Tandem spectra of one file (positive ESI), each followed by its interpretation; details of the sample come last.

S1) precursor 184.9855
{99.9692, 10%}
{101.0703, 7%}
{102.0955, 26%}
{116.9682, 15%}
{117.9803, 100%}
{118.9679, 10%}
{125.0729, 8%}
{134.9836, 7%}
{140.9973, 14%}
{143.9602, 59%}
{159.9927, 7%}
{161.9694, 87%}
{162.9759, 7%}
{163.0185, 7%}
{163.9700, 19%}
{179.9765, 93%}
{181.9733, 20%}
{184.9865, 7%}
Likely inorganic or metal-containing ion. (p = 0.80). RT 13.3 min.

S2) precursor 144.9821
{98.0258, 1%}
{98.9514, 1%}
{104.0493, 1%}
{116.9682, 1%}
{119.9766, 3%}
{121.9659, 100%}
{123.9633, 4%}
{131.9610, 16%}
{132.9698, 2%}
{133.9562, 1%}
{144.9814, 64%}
Likely inorganic or metal-containing ion. (p = 0.80). RT 13.0 min.

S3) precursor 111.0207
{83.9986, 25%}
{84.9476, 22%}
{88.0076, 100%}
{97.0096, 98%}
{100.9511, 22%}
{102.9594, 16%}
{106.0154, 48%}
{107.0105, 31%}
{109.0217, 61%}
Tentative composition C2H8O3P+. This scan alone may not settle the call. Much of the strong signal is not assigned to this ion. RT 12.7 min.

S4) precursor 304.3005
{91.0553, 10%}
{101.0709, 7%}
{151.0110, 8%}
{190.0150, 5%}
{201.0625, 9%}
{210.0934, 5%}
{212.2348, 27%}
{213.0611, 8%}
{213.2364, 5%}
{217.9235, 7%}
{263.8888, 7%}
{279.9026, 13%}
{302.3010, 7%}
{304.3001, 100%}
The ion is C21H38N+. RT 13.2 min.

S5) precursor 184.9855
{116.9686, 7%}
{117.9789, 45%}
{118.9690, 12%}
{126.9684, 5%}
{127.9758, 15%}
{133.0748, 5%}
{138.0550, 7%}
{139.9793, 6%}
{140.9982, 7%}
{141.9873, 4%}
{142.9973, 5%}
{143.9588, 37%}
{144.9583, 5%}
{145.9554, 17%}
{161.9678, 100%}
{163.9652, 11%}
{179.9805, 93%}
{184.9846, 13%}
Likely inorganic or metal-containing ion. (p = 0.80). RT 13.3 min.

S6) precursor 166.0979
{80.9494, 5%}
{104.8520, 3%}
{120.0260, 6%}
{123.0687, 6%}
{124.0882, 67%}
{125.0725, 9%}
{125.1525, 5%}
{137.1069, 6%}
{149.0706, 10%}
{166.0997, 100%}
Formula candidates: C8H12N3O+ (41% of fragment height). If right, neutral C8H11N3O, [M+H]+. Mass differences fit NH3 to 149.0706, C2H2O to 124.0882. RT 13.3 min.

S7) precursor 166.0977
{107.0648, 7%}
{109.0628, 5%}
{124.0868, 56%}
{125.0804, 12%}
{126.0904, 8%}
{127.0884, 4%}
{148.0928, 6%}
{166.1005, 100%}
Formula candidates: C8H12N3O+ (54% of fragment height). Mass differences fit C2H2O to 124.0868. RT 12.8 min.

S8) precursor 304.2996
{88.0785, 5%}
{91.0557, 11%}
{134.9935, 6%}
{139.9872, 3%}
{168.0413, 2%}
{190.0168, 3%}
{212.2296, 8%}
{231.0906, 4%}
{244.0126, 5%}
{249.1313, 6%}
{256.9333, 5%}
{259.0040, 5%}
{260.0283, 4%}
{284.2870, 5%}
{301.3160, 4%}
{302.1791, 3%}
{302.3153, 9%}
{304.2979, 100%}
Tentative composition C21H38N+. This scan alone may not settle the call. RT 13.4 min.

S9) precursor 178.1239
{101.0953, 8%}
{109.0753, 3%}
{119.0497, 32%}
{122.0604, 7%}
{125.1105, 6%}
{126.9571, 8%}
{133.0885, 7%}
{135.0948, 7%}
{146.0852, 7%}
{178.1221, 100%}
Mass differences fit C4H8 to 122.0604, C3H9N to 119.0497. By mass alone: 122.0604 C7H8NO+. RT 13.1 min.

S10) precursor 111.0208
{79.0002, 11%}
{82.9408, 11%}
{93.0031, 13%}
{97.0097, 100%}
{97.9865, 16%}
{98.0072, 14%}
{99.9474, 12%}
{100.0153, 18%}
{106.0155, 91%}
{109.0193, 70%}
Tentative composition C2H8O3P+. This scan alone may not settle the call. Much of the strong signal is not assigned to this ion. RT 12.5 min.

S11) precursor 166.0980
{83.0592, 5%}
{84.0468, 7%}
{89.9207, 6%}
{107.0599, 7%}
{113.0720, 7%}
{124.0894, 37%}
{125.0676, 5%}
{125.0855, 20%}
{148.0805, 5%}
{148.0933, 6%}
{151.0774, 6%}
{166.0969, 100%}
Tentative composition C8H12N3O+. This scan alone may not settle the call. RT 12.8 min.

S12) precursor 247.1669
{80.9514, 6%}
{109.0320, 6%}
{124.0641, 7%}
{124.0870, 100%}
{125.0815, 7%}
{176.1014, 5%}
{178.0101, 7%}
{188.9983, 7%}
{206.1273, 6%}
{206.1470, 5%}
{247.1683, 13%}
Tentative composition C12H19N6+. This scan alone may not settle the call. (p = 0.70). RT 12.5 min.

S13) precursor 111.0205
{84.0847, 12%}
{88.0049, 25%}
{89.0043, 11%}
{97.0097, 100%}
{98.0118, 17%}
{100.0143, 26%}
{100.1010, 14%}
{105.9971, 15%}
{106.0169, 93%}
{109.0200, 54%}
Tentative composition C2H8O3P+. This scan alone may not settle the call. Much of the strong signal is not assigned to this ion. RT 12.7 min.

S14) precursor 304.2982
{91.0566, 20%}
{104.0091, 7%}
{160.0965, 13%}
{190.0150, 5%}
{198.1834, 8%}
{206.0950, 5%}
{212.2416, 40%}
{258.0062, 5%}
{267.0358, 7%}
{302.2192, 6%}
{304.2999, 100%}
Tentative composition C21H38N+. RT 13.4 min.

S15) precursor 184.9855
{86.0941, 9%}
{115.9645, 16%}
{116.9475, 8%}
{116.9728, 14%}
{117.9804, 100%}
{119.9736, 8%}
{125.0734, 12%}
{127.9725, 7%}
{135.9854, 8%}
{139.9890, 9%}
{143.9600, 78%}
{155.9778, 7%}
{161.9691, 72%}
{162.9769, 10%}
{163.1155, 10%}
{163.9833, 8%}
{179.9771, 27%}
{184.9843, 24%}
Likely inorganic or metal-containing ion. (p = 0.80). RT 12.8 min.

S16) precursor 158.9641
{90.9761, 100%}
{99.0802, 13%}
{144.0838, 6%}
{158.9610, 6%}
Likely inorganic or metal-containing ion. This scan alone may not settle the call. (p = 0.59). RT 13.0 min.

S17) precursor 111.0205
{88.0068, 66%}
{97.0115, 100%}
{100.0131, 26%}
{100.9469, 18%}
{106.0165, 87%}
Tentative composition C2H8O3P+. RT 13.2 min.

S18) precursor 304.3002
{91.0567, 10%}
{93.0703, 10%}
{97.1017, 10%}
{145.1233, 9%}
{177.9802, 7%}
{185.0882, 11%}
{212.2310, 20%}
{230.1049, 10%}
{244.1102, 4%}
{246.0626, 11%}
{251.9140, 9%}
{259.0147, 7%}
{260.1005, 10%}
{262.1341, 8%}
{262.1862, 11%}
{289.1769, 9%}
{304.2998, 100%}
Tentative composition C21H38N+. RT 12.6 min.

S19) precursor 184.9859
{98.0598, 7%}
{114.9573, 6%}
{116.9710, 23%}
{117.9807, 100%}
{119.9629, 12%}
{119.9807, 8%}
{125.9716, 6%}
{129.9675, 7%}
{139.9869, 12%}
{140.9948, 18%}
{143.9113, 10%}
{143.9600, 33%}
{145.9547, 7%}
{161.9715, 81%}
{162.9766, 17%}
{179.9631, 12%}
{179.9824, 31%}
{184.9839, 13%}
Likely inorganic or metal-containing ion. (p = 0.80). RT 13.3 min.

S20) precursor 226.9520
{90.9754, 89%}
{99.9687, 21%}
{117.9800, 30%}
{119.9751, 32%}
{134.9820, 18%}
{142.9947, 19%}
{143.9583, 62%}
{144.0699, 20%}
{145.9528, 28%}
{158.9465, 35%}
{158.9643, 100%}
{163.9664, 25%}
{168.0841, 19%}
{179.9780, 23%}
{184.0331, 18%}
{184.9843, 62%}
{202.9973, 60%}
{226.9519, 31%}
Likely inorganic or metal-containing ion. This scan alone may not settle the call. (p = 0.76). RT 13.3 min.

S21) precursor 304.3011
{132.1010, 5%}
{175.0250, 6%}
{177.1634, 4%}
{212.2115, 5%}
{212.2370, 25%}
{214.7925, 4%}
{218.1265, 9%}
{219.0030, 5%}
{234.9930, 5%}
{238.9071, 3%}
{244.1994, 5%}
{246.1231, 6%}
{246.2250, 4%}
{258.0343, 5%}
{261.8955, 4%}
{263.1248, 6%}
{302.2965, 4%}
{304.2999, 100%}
The ion is C21H38N+. This scan alone may not settle the call. RT 13.1 min.

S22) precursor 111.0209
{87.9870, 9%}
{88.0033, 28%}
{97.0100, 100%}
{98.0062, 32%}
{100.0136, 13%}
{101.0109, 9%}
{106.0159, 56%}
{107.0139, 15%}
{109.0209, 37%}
Tentative composition C2H8O3P+. This scan alone may not settle the call. Much of the strong signal is not assigned to this ion. RT 12.6 min.

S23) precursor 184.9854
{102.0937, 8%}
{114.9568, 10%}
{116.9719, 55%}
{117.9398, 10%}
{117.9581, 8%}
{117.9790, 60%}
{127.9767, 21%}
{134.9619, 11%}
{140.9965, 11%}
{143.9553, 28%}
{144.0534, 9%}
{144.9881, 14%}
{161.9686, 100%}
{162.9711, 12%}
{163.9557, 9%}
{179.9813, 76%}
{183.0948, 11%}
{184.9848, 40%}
Likely inorganic or metal-containing ion. (p = 0.80). RT 12.7 min.

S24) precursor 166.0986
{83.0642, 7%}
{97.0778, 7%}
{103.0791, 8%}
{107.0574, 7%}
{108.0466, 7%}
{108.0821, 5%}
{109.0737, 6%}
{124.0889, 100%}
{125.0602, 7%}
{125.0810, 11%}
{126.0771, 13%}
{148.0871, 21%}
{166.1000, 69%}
Formula candidates: C6H17NO2P+ (41% of fragment height). Mass differences fit H2O to 148.0871, C2H2O to 124.0889. By mass alone: 125.0602 C7H9O2+. RT 13.3 min.

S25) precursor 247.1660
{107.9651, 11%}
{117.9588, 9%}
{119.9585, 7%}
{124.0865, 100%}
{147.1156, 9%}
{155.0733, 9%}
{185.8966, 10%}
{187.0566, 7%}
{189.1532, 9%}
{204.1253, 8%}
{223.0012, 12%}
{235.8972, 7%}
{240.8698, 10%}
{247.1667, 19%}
Tentative composition C12H19N6+. This scan alone may not settle the call. (p = 0.89). RT 12.5 min.

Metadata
Source: Mus musculus
MS platform: Bruker impact HD (Q-TOF)
Study design: Untargeted metabolomics of maternal and fetal samples from mice at embryonic day 15.5 in a maternal immune stimulation (MIA) pregnancy model.
Time: embryonic day 15.5
Study: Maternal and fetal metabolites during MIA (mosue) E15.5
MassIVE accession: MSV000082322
